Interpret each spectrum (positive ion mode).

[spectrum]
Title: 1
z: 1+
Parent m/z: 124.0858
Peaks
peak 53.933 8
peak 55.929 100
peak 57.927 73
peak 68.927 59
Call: Best ion formula, uncertain: C6H10N3+. Some main peaks are unassigned, so the spectrum may be mixed. Retention 1.4 min.

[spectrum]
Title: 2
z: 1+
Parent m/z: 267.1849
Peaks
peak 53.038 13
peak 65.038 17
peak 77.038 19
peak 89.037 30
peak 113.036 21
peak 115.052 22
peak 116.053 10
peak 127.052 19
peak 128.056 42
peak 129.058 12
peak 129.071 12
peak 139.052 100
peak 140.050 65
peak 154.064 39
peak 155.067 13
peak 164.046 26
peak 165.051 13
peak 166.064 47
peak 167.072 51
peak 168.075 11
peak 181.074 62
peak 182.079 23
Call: Probably not a sample metabolite as such: calcium adduct ion, CaC14H29NO+. Confidence 0.55. Retention 1.7 min.

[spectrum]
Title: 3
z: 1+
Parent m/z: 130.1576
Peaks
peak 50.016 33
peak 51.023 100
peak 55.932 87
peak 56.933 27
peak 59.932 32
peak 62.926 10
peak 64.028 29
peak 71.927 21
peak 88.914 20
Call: Best ion formula, uncertain: C8H20N+. This scan alone may not settle the call. Some main peaks are unassigned, so the spectrum may be mixed. Retention 0.8 min.

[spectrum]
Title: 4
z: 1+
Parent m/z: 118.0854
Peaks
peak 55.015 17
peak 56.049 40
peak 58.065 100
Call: The ion is C5H12NO2+. Confidence 1.00. Retention 0.6 min.
Peak formulas, by exact mass: 56.049 C3H6N+; 58.065 C3H8N+

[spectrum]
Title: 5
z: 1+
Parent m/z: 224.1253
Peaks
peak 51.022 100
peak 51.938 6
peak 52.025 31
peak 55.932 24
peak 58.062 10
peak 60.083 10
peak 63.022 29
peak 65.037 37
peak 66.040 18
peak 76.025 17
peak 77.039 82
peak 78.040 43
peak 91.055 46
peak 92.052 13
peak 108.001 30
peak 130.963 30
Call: The ion is C12H18NO3+. This scan alone may not settle the call. Confidence 0.96. Retention 0.6 min.
Peak formulas, by exact mass: 51.022 C4H3+; 63.022 C5H3+; 65.037 C5H5+; 77.039 C6H5+; 91.055 C7H7+

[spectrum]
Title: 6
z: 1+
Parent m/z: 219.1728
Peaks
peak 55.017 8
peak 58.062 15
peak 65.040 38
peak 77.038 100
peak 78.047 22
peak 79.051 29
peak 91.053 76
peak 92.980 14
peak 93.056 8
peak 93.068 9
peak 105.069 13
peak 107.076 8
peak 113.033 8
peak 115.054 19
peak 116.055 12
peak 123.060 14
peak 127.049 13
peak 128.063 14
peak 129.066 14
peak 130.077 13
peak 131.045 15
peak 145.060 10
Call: The ion is C15H23O+. This scan alone may not settle the call. Confidence 0.96. Retention 1.8 min.
Peak formulas, by exact mass: 55.017 C3H3O+; 65.040 C5H5+; 77.038 C6H5+; 91.053 C7H7+; 105.069 C8H9+; 115.054 C9H7+

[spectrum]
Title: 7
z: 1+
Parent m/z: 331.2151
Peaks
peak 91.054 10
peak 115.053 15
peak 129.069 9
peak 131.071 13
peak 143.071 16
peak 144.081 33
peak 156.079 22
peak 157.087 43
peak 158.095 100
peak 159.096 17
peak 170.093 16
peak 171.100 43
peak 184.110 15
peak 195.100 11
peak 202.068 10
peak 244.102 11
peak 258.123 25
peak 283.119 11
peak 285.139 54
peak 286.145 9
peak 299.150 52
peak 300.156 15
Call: [M]+ of C23H27N2; best candidate, uncertain: CN1C(=CC2=[N+](C)c3ccccc3C2(C)C)C(C)(C)c2ccccc21. Some main peaks are unassigned, so the spectrum may be mixed. Retention 1.7 min.

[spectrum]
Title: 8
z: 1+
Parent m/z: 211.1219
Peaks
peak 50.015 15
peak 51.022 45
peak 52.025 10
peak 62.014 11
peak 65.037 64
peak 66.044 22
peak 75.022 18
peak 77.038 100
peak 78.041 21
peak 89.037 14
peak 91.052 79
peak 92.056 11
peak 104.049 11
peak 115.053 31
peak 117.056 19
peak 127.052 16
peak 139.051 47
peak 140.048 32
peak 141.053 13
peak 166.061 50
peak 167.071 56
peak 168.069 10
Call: Ion C14H15N2+, likely [M+H]+ of C14H14N2; structure open. Confidence 0.88. Retention 1.8 min.
Peak formulas, by exact mass: 51.022 C4H3+; 65.037 C5H5+; 77.038 C6H5+; 89.037 C7H5+; 104.049 C7H6N+; 115.053 C9H7+; 127.052 C10H7+; 140.048 C10H6N+
Candidates for C14H14N2 [M+H]+, with the chance of each: N,N-diphenylaziridin-1-amine, c1ccc(N(c2ccccc2)N2CC2)cc1 (0.07); 2-ethenyl-1,1-diphenylhydrazine, C=CNN(c1ccccc1)c1ccccc1 (0.05); something else (0.88)

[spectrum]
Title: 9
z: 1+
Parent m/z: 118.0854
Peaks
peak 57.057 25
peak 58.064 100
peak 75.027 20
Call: The ion is C5H12NO2+. Confidence 1.00. Retention 0.1 min.
Peak formulas, by exact mass: 58.064 C3H8N+

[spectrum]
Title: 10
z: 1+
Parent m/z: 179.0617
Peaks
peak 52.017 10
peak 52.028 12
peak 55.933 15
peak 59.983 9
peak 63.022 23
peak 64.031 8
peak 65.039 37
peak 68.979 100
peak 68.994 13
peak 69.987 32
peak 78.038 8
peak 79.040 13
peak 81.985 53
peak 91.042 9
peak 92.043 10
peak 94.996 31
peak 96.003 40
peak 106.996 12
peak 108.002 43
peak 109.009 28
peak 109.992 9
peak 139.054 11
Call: [M+H]+ of C9H10N2S; best candidate, uncertain: N,N-dimethyl-1,3-benzothiazol-2-amine, CN(C)c1nc2ccccc2s1. Confidence 0.59. Retention 1.2 min.
Peak formulas, by exact mass: 52.017 C3H2N+; 63.022 C5H3+; 65.039 C5H5+; 68.979 C3HS+; 94.996 C5H3S+; 109.009 C6H5S+
Candidates for C9H10N2S [M+H]+, with the chance of each: N,N-dimethyl-1,3-benzothiazol-2-amine, CN(C)c1nc2ccccc2s1 (0.59); something else (0.41)

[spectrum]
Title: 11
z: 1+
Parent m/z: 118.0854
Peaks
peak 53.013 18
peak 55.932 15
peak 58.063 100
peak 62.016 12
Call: Best ion formula, uncertain: C5H12NO2+. This scan alone may not settle the call. Some main peaks are unassigned, so the spectrum may be mixed. Retention 0.5 min.

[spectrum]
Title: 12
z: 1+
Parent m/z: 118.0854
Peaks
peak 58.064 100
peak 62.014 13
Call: The ion is C5H12NO2+. This scan alone may not settle the call. Confidence 0.94. Retention 0.8 min.
Peak formulas, by exact mass: 58.064 C3H8N+

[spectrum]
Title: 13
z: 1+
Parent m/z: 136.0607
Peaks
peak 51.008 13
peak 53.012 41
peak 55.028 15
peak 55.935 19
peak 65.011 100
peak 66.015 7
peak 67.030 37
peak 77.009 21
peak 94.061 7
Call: The ion is C5H6N5+. This scan alone may not settle the call. Some main peaks are unassigned, so the spectrum may be mixed. Retention 0.5 min.

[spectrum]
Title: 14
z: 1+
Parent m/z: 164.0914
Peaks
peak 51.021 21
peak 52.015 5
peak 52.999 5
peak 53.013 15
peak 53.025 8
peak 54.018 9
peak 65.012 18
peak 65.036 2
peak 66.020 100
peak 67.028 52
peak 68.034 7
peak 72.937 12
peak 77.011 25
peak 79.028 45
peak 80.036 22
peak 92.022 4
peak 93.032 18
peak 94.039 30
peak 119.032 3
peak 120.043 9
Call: [M+H]+ of C7H9N5; best candidate, uncertain: 6-dimethylaminopurine, CN(C)c1ncnc2nc[nH]c12. Confidence 0.50. Retention 0.5 min.
Peak formulas, by exact mass: 53.013 C2HN2+; 65.012 C3HN2+; 67.028 C3H3N2+; 79.028 C4H3N2+; 94.039 C4H4N3+
Candidates for C7H9N5 [M+H]+, with the chance of each: 6-dimethylaminopurine, CN(C)c1ncnc2nc[nH]c12 (0.50); N,N-dimethyl-7H-purin-2-amine, CN(C)c1ncc2[nH]cnc2n1 (0.04); something else (0.46)

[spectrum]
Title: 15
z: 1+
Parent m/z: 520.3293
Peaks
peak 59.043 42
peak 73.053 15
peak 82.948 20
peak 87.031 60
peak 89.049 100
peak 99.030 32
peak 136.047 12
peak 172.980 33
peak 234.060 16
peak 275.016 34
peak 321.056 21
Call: Best ion formula, uncertain: C22H50NO12+. This scan alone may not settle the call. Some main peaks are unassigned, so the spectrum may be mixed. Retention 1.1 min.

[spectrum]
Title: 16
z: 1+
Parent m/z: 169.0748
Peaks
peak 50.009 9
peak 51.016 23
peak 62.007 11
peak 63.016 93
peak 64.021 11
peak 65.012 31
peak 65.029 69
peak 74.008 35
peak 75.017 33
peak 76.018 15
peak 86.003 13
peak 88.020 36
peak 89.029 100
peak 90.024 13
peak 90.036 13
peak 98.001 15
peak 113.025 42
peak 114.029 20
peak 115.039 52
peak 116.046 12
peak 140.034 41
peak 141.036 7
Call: The ion is C11H9N2+. This scan alone may not settle the call. Some main peaks are unassigned, so the spectrum may be mixed. Retention 1.1 min.

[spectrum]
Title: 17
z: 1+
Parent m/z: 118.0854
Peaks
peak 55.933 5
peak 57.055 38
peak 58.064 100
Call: The ion is C5H12NO2+. Confidence 1.00. Retention 0.3 min.
Peak formulas, by exact mass: 58.064 C3H8N+

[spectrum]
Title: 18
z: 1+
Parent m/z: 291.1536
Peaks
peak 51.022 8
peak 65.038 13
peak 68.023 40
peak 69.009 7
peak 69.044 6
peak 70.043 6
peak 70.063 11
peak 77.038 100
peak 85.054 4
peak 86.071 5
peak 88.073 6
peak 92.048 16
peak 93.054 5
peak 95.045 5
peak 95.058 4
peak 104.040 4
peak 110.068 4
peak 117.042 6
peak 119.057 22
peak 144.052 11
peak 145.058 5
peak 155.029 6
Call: Fragments with one fitting formula: 69.044 C3H5N2+, 69.009 C2HN2O+, 68.023 C2H2N3+. Retention 1.0 min.

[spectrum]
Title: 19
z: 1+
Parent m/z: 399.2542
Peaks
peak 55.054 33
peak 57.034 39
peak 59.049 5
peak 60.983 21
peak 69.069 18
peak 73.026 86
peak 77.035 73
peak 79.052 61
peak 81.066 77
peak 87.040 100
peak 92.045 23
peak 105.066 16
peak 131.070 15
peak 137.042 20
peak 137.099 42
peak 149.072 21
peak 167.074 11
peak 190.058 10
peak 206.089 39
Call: Fragments with one fitting formula: 69.069 C5H9+, 59.049 C3H7O+, 57.034 C3H5O+, 55.054 C4H7+. Retention 1.2 min.

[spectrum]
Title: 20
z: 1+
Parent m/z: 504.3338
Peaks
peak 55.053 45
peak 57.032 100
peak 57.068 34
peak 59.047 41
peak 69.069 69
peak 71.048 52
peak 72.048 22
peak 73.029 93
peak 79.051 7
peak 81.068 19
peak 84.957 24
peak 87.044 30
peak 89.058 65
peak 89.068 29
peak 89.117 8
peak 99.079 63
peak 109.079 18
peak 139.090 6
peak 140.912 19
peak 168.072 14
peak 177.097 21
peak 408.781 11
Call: Fragments with one fitting formula: 89.058 C4H9O2+, 87.044 C4H7O2+, 73.029 C3H5O2+, 69.069 C5H9+, 57.032 C3H5O+, 55.053 C4H7+. Retention 1.2 min.

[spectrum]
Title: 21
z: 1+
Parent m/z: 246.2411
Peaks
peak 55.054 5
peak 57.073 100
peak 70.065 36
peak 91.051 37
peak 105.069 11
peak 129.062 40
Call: Best ion formula, uncertain: C14H32NO2+. Some main peaks are unassigned, so the spectrum may be mixed. Retention 1.6 min.

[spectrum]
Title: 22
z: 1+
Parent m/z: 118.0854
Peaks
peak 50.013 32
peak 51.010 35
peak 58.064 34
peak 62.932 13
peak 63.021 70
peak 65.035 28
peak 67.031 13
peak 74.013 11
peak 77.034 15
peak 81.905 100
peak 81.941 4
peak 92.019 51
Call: The ion is C5H12NO2+. This scan alone may not settle the call. Some main peaks are unassigned, so the spectrum may be mixed. Retention 1.6 min.

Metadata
Source: Antarctic bacteria
Instrument: Agilent QTOF
Study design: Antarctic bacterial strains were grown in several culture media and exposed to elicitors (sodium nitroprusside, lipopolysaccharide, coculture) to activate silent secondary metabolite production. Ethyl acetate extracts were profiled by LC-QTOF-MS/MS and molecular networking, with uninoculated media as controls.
Medium: ES
Study: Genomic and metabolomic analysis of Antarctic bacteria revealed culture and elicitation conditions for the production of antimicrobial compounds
